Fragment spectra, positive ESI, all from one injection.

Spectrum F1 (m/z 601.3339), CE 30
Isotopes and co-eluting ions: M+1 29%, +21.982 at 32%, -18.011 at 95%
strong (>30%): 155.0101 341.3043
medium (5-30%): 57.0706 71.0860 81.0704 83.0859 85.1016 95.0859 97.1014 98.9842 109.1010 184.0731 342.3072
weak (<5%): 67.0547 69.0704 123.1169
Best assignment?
Fragment formulas: 155.0101 C3H8O5P+, 95.0859 C7H11+. Composition C27H54O12P+; not identified further. Elutes at 762 s.

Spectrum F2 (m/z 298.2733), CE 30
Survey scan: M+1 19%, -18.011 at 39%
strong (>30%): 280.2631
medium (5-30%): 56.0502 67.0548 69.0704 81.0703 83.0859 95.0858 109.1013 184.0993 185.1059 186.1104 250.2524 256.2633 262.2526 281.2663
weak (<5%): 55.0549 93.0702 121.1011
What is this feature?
C18H36NO2+; most likely C18H35NO2 as [M+H]+. No structure assigned. Elutes at 763 s.

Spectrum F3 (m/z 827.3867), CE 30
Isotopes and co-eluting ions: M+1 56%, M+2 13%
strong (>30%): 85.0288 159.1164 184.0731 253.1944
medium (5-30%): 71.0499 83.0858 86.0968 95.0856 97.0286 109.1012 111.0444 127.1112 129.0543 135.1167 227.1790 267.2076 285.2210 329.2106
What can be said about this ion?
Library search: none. No confident formula. Low-mass fragments fit 135.1167 C10H15+, 129.0543 C6H9O3+, 111.0444 C6H7O2+, 109.1012 C8H13+, 97.0286 C5H5O2+, 95.0856 C7H11+, 85.0288 C4H5O2+, 83.0858 C6H11+. Elutes at 763 s.

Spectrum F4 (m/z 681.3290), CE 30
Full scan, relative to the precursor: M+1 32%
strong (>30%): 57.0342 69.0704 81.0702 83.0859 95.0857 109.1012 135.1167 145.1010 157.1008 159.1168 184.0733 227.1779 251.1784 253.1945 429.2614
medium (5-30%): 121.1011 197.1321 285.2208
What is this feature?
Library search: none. No confident formula. Low-mass fragments fit 159.1168 C12H15+, 145.1010 C11H13+, 135.1167 C10H15+, 109.1012 C8H13+, 95.0857 C7H11+, 83.0859 C6H11+, 81.0702 C6H9+, 69.0704 C5H9+. Elutes at 763 s.

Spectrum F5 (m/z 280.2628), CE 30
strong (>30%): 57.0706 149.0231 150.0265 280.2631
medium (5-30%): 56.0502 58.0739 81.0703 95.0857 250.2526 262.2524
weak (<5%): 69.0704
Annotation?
Ion formula probably C18H34NO+. Much of the strong signal is not assigned to this ion. The spectrum may be mixed. Elutes at 763 s.

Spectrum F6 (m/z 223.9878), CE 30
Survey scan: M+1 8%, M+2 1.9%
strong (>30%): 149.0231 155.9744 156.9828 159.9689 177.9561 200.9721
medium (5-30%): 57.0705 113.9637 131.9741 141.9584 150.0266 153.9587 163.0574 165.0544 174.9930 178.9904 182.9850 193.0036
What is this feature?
Reads as inorganic or metal-containing ion. Elutes at 764 s.

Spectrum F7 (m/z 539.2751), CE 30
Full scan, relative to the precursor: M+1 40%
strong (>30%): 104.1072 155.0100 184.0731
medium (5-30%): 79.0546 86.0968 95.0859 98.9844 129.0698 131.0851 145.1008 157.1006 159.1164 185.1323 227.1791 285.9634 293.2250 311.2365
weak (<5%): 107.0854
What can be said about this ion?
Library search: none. No confident formula. Low-mass fragments fit 129.0698 C10H9+, 104.1072 C5H14NO+, 95.0859 C7H11+, 86.0968 C5H12N+, 79.0546 C6H7+. Commonly read as 104.1072 (choline), though other structures fit. Elutes at 765 s.

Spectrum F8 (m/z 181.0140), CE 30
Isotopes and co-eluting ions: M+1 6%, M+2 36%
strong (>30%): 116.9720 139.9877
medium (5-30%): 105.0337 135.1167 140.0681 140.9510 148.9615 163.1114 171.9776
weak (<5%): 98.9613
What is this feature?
Reads as inorganic or metal-containing ion. Elutes at 765 s.

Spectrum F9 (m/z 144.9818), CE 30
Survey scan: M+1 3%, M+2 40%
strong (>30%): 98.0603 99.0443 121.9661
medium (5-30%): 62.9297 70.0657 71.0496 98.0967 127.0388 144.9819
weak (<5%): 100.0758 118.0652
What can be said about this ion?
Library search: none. No confident formula. Elutes at 765 s.

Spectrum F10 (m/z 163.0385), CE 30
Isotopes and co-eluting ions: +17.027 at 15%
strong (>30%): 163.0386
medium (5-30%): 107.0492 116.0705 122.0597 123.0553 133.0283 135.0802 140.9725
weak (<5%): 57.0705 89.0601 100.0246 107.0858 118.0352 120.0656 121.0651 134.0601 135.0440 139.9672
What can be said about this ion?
Assigned ions: 135.0440 C8H7O2+, 133.0283 C8H5O2+, 107.0492 C7H7O+. C9H7O3+; most likely C9H6O3 as [M+H]+. No structure assigned. Elutes at 766 s.

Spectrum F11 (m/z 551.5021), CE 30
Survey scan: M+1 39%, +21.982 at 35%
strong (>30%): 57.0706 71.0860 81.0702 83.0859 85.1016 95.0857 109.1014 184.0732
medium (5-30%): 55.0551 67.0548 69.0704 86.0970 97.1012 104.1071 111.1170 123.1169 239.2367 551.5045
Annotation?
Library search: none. No confident formula. Low-mass fragments fit 109.1014 C8H13+, 104.1071 C5H14NO+, 97.1012 C7H13+, 95.0857 C7H11+, 85.1016 C6H13+, 83.0859 C6H11+, 81.0702 C6H9+, 71.0860 C5H11+. Commonly read as 104.1071 (choline), though other structures fit. Elutes at 766 s.

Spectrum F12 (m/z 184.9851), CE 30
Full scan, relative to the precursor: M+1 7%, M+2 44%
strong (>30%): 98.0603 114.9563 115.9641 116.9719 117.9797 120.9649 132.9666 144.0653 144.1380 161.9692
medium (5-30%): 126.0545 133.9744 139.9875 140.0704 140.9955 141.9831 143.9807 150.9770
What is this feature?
Reads as inorganic or metal-containing ion. Elutes at 767 s.

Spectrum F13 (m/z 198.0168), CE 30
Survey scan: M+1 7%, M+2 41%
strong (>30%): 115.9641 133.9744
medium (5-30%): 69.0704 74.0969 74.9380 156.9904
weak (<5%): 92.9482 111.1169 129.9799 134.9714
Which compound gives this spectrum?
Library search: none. No confident formula. Elutes at 767 s.

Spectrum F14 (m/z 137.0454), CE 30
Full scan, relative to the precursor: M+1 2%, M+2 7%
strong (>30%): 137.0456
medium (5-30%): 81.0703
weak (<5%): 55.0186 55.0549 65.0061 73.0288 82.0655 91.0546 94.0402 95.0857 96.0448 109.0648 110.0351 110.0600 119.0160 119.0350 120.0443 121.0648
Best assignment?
Fragment formulas: 119.0350 C5H3N4+, 110.0351 C4H4N3O+, 94.0402 C4H4N3+, 55.0186 C3H3O+. Composition C5H5N4O+; not identified further. Elutes at 768 s.

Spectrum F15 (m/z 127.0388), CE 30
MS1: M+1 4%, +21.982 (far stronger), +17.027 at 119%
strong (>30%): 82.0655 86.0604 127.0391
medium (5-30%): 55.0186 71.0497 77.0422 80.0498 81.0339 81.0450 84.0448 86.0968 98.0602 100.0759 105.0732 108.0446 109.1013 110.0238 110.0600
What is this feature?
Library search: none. No confident formula. Mass differences fit CH2O2 to 81.0339. Low-mass fragments fit 81.0450 C4H5N2+, 81.0339 C5H5O+, 71.0497 C4H7O+. Elutes at 769 s.

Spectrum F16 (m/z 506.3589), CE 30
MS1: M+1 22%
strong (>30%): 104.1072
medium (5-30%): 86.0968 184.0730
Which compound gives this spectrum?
Fragment formulas: 184.0730 C5H15NO4P+, 104.1072 C5H14NO+, 86.0968 C5H12N+. Probably LPC O-18:2, C26H52NO6P, as [M+H]+. Elutes at 769 s.

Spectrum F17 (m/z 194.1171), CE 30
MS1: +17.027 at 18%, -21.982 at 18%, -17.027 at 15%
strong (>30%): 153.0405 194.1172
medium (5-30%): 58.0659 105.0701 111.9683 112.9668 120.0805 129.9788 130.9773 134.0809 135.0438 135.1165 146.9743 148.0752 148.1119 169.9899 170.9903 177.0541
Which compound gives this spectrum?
Ion formula probably C11H16NO2+. Elutes at 770 s.

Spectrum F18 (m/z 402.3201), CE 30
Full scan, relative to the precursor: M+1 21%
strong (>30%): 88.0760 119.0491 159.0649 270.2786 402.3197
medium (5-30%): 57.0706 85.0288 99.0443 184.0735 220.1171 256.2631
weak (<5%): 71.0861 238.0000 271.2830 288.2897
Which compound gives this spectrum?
Ion formula probably C22H44NO5+. Elutes at 770 s.
Structure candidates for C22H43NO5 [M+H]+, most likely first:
- CCCCCCCCCCCCCN(CCO)CCOC(=O)CCCC(=O)O (in silico) (0.10)
- other (0.90)

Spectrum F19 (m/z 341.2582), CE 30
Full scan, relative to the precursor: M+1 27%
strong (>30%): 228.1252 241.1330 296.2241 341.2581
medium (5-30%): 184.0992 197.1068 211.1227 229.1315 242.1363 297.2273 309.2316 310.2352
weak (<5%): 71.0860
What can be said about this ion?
Main product ions: 241.1330 C15H17N2O+, 197.1068 C13H13N2+. C22H33N2O+; most likely C22H32N2O as [M+H]+. No structure assigned. Elutes at 770 s.

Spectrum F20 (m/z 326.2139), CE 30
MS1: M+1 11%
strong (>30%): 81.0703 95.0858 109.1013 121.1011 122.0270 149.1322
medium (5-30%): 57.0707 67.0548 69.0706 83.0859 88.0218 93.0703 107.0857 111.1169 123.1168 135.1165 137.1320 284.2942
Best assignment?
Peaks explained: 95.0858 C7H11+, 81.0703 C6H9+. [M+H]+ of C18H31NO2S, probably S-farnesylcysteine, CC(C)=CCCC(C)=CCCC(C)=CCSCC(N)C(=O)O. Likely class: Prenol lipids. Elutes at 770 s.
Structure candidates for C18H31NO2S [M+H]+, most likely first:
- S-farnesylcysteine, CC(C)=CCCC(C)=CCCC(C)=CCSCC(N)C(=O)O (0.70)
- CC(C)=CCCC(C)=CCCC(C)=CCNC(CS)C(=O)O (0.08)
- other (0.22)

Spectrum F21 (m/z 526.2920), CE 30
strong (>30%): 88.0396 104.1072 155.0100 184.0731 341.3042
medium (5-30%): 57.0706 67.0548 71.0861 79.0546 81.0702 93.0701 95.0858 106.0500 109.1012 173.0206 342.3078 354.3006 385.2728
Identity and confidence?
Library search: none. No confident formula. Low-mass fragments fit 106.0500 C3H8NO3+, 104.1072 C5H14NO+, 95.0858 C7H11+, 93.0701 C7H9+, 88.0396 C3H6NO2+, 81.0702 C6H9+, 71.0861 C5H11+, 67.0548 C5H7+. Commonly read as 104.1072 (choline), though other structures fit. The spectrum may be mixed. Elutes at 771 s.

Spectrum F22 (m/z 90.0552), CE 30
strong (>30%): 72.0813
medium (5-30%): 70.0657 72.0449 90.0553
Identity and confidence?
Composition C3H8NO2+; not identified further. Much of the strong signal is not assigned to this ion. The spectrum may be mixed. Elutes at 771 s.

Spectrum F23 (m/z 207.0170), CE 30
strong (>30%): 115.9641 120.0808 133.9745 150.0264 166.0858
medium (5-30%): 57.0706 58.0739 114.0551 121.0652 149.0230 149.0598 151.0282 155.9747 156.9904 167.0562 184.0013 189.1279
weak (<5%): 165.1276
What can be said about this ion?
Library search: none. No confident formula. Low-mass fragments fit 114.0551 C5H8NO2+. Elutes at 771 s.

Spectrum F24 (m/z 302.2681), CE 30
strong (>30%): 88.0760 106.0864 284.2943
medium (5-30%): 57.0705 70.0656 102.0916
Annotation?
Main product ions: 106.0864 C4H12NO2+, 88.0760 C4H10NO+, 70.0656 C4H8N+. C17H36NO3+; most likely C17H35NO3 as [M+H]+. No structure assigned. The spectrum may be mixed. Elutes at 772 s.

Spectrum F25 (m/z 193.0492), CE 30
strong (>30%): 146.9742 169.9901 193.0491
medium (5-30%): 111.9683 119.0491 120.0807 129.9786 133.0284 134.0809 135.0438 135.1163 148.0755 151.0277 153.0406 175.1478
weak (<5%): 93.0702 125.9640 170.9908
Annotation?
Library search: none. No confident formula. Low-mass fragments fit 93.0702 C7H9+. The spectrum may be mixed. Elutes at 772 s.

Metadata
Species: Mus musculus
MS platform: Thermo Q Exactive Orbitrap
Method: positive mode
Time: day 21 after surgery
Strain: C57BL/6
Treatment: unilateral ischemia-reperfusion (UIR)
Material: kidney
Sample metadata: surgery: UIR
Data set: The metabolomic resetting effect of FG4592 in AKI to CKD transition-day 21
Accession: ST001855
